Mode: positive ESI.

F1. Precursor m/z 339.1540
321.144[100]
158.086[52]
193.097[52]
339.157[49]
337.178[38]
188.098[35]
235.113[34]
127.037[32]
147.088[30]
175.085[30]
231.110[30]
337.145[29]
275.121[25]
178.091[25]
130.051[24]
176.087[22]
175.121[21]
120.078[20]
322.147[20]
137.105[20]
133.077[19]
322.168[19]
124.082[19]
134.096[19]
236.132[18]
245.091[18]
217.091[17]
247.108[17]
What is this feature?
Losses from the precursor: H2O to 321.144, C6H10O4 to 193.097. Low-mass fragments fit 134.096 C9H12N+, 130.051 C5H8NO3+. Retention time: 2.5 min.

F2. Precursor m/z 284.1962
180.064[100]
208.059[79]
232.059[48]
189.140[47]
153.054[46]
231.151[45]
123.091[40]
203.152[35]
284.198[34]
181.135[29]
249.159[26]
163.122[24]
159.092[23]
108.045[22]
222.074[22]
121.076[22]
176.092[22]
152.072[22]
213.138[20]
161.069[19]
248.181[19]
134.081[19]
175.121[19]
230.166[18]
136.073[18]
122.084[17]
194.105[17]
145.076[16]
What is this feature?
The ion is C14H26N3O3+. A better scan would help confirm this. Retention time: 3.2 min.

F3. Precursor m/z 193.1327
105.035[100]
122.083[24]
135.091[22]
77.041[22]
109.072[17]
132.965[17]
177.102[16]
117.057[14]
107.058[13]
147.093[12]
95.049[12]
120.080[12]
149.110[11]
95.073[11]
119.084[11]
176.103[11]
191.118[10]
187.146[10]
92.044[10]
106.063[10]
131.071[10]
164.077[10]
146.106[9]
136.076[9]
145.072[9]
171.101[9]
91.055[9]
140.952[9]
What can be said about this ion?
Ion C11H17N2O+, likely [M+H]+ of C11H16N2O; structure open. Retention time: 2.2 min.

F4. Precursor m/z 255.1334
148.112[100] C10H14N+ (C2H5NO4 lost)
133.087[32]
175.122[32] C11H15N2+ (CH4O4 lost)
106.066[17] C7H8N+ (C5H11NO4 lost)
132.080[16] C9H10N+ (C3H9NO4 lost)
143.071[16] C7H11O3+ (C5H8N2O lost)
120.081[15] C8H10N+ (C4H9NO4 lost)
163.119[14]
127.037[12]
237.120[11]
192.102[11] C11H14NO2+ (CH5NO2 lost)
84.080[11] C5H10N+ (C7H9NO4 lost)
150.092[11] C9H12NO+ (C3H7NO3 lost)
147.082[10]
109.078[10]
173.114[10]
149.116[9]
110.061[9]
96.082[9] C6H10N+ (C6H9NO4 lost)
134.098[9]
158.097[9] C11H12N+ (CH7NO4 lost)
150.122[7]
118.061[7]
108.072[7]
130.084[7]
176.131[7]
91.054[7] C7H7+ (C5H12N2O4 lost)
164.105[7]
Best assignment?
Ion C12H19N2O4+, likely [M+H]+ of C12H18N2O4; structure open. Retention time: 2.7 min.
Candidates for C12H18N2O4 [M+H]+, with the chance of each: pyrraline, NC(CCCCn1c(C=O)ccc1CO)C(=O)O: 14%; other: 86%

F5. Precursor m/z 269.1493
146.097[100] C10H12N+ (C3H9NO4 lost)
206.116[38] C12H16NO2+ (CH5NO2 lost)
147.099[31]
233.127[26] C13H17N2O2+ (2 H2O lost)
163.085[23]
177.145[18]
161.105[18]
121.067[18]
118.065[16] C8H8N+ (C5H13NO4 lost)
162.096[16]
178.089[16]
131.072[15] C9H9N+•
267.127[15]
84.962[14]
164.054[14]
211.111[14]
144.078[13]
84.044[13] C4H6NO+ (C9H15NO3 lost)
136.037[13]
193.128[13]
177.100[13]
174.090[13] C11H12NO+ (C2H9NO3 lost)
130.074[12]
190.085[12] C11H12NO2+ (C2H9NO2 lost)
159.088[12]
199.085[12] C9H13NO4+•
202.088[12]
94.045[12]
Which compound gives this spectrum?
Tentative composition C13H21N2O4+. Retention time: 2.4 min.
Candidates for C13H20N2O4 [M+H]+, with the chance of each: Dihydroxymelphalan, NC(Cc1ccc(N(CCO)CCO)cc1)C(=O)O: 31%; other: 69%

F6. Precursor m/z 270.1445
163.086[100] C9H11N2O+ (C3H9NO3 lost)
135.090[66]
127.039[64] C6H7O3+ (C6H13N3O lost)
253.118[45] C12H17N2O4+ (NH3 lost)
235.110[32]
161.108[30] C10H13N2+ (C2H7NO4 lost)
270.142[28] C12H20N3O4+ precursor
175.087[24] C10H11N2O+ (C2H9NO3 lost)
164.089[23]
226.130[22] C11H18N2O3+•
217.099[21]
189.103[21] C11H13N2O+ (CH7NO3 lost)
133.079[20]
162.055[20] C9H8NO2+ (C3H12N2O2 lost)
134.082[20] C5H12NO3+ (C7H8N2O lost)
146.085[19]
162.076[19] C6H12NO4+ (C6H8N2 lost)
192.064[19] C10H10NO3+ (C2H10N2O lost)
205.095[18]
145.080[17]
134.028[17]
137.107[17] C8H13N2+ (C4H7NO4 lost)
149.070[17] C8H9N2O+ (C4H11NO3 lost)
120.044[16] C7H6NO+ (C5H14N2O3 lost)
151.087[16] C8H11N2O+ (C4H9NO3 lost)
253.156[15]
87.044[15] C4H7O2+ (C8H13N3O2 lost)
191.083[15] C10H11N2O2+ (C2H9NO2 lost)
Best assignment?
Tentative composition C12H20N3O4+. Retention time: 2.1 min.

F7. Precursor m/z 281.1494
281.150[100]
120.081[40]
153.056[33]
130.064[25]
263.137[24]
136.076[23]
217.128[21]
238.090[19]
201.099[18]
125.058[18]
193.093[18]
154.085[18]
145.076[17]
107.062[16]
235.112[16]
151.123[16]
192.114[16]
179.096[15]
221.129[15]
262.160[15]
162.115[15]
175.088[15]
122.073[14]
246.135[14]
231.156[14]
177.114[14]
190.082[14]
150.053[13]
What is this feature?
Tentative composition C14H21N2O4+. The call may need more than this one scan. Retention time: 3.2 min.

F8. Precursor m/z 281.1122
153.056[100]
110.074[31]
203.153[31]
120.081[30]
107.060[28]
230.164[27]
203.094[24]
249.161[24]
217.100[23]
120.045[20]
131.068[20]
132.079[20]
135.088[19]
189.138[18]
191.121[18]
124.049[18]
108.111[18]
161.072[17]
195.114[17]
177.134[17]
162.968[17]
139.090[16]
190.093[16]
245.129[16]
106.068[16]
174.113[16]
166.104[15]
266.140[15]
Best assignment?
Low-mass fragments fit 120.081 C8H10N+. Possible markers: 120.081 (phenylalanine immonium). Retention time: 3.2 min.

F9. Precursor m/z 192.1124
147.091[100] C9H11N2+ (CH3NO lost)
175.086[24] C10H11N2O+ (NH3 lost)
133.074[21]
106.064[20] C7H8N+ (C3H6N2O lost)
192.112[20] C10H14N3O+ precursor
135.092[17] C8H11N2+ (C2H3NO lost)
148.090[16]
91.053[14] C7H7+ (C3H7N3O lost)
156.086[12]
176.085[12]
118.070[11]
96.059[10]
132.069[10]
128.991[9]
146.056[9]
104.049[9] C7H6N+ (C3H8N2O lost)
120.081[9] C8H10N+ (C2H4N2O lost)
156.064[9]
163.120[9]
110.070[8] C5H8N3+ (C5H6O lost)
112.039[8]
113.056[8]
149.105[8]
162.076[8]
145.087[8]
170.114[8]
146.086[8]
150.114[8]
Identity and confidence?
Ion C10H14N3O+, likely [M+H]+ of C10H13N3O; structure open. Retention time: 2.5 min.

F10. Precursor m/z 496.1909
188.071[100] C11H10NO2+
146.059[21] C9H8NO+
205.097[16] C11H13N2O2+
189.076[12]
230.089[6]
159.092[6] C10H11N2+
188.106[6] C12H14NO+
155.036[5]
147.065[5]
158.083[5]
170.061[5] C11H8NO+
175.124[5] C11H15N2+
144.079[4]
132.082[4]
206.110[4]
379.152[4]
469.207[4]
196.071[4]
207.149[4]
403.277[4]
409.711[4]
127.038[4]
314.140[3]
168.020[3]
209.130[3]
288.079[3]
296.119[3]
117.070[3]
Identity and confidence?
Ion C22H30N3O10+, likely [M+H]+ of C22H29N3O10; structure open. Likely class: Carboxylic acids and derivatives. Retention time: 2.8 min.

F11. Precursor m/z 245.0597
142.032[100] C6H8NOS+ (C3H5NO3 lost)
114.036[52] C5H8NS+ (C4H5NO4 lost)
137.107[26] C8H13N2+ (CO4S lost)
80.049[26] C5H6N+ (C4H7NO4S lost)
109.077[23] C6H9N2+ (C3H4O4S lost)
108.045[23] C6H6NO+ (C3H7NO3S lost)
188.081[18]
198.086[17]
130.094[16]
97.073[16]
143.034[15]
98.990[15] C4H3OS+ (C5H10N2O3 lost)
81.044[15] C4H5N2+ (C5H8O4S lost)
115.063[14]
147.084[14]
121.063[14]
116.982[14]
133.083[14]
174.084[14]
214.132[13]
111.074[13]
114.969[13]
181.976[13]
144.029[12] C5H6NO4+ (C4H7NS lost)
133.978[11]
147.046[11]
200.130[11]
201.100[11]
Annotation?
Tentative composition C9H13N2O4S+. Retention time: 2.9 min.

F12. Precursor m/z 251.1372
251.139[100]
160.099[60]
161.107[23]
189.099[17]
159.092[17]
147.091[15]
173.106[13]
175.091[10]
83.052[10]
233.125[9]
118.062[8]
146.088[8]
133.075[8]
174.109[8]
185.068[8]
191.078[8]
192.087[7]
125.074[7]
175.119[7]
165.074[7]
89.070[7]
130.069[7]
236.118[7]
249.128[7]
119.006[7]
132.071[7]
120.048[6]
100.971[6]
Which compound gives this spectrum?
Tentative composition C13H19N2O3+. A better scan would help confirm this. Retention time: 2.1 min.

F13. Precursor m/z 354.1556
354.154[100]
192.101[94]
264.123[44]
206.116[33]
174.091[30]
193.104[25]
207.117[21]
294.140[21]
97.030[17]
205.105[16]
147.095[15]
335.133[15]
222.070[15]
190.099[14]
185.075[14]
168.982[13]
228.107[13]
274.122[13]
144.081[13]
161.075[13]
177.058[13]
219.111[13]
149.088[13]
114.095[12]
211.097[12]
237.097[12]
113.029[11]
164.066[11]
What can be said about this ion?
Losses from the precursor: C6H12O6 to 174.091. Low-mass fragments fit 144.081 C10H10N+. Retention time: 3.2 min.

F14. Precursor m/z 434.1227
162.021[100]
179.048[85] C5H11N2O3S+
127.040[83] C6H7O3+
233.058[44]
142.032[31] C6H8NOS+
116.014[27]
245.055[26]
144.012[23] C5H6NO2S+
184.046[19] C4H10NO7+
199.098[15] C10H15O4+
231.046[15]
418.168[14]
180.097[13]
215.053[13] C13H11OS+
232.043[13]
212.033[13]
187.048[13] C7H9NO5+•
213.029[13]
291.067[13]
197.136[12] C12H21S+
122.100[12]
130.048[12]
159.011[12] C6H7O3S+
170.033[12] C6H6N2O4+•
181.059[12]
136.076[12] C8H10NO+
308.087[12] C13H14N3O6+ (C3H10O3S lost)
396.122[11]
What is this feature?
Ion C16H24N3O9S+, likely [M+H]+ of C16H23N3O9S; structure open. Likely class: Carboxylic acids and derivatives. Retention time: 2.5 min.

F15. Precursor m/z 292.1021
192.064[100] C10H10NO3+ (CH8O5 lost)
164.071[41] C9H10NO2+ (C2H8O6 lost)
111.009[32]
182.082[31] C9H12NO3+ (C2H6O5 lost)
193.068[30]
138.019[28] C6H4NO3+ (C5H14O5 lost)
246.124[27]
228.086[25] C10H14NO5+ (CH2O2 + H2O lost)
210.077[23] C10H12NO4+ (CH6O4 lost)
156.032[22]
108.078[19]
136.074[19]
147.048[17]
129.016[17]
110.099[17]
168.063[16]
230.120[16]
150.018[15] C7H4NO3+ (C4H14O5 lost)
161.092[13]
175.084[13]
93.059[13]
111.042[13]
121.066[13]
177.108[13]
205.103[13]
215.101[13]
158.080[12] C7H12NO3+ (C4H6O5 lost)
199.047[12] C8H9NO5+•
Annotation?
Tentative composition C11H18NO8+. Likely class: Carboxylic acids and derivatives. Retention time: 2.8 min.
Candidates for C11H17NO8 [M+H]+, with the chance of each: neodysiherbaine A, NC(CC1(C(=O)O)CC2OCC(O)C(O)C2O1)C(=O)O: 10%; N-Fructosyl pyroglutamate, O=C(O)C1CCC(=O)N1CC1(O)OC(CO)C(O)C1O: 6%; O=C(CN1C(=O)CCC1C(=O)O)C(O)C(O)C(O)CO: 4%; other: 80%

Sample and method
Organism or sample type: Solanum tuberosum
Instrument: maXis Impact
Preparation in this study: Potato samples processed by six cooking methods, extracted, 5 ul injected on C18 reversed-phase UHPLC, Bruker maXis Impact, positive-mode LC-MS/MS.
Sample metadata: method: C18 reversed-phase, positive polarity, maXis Impact; strain: Russet Burbank; treatment: Fries; material: potato tuber; flesh color: White
Title: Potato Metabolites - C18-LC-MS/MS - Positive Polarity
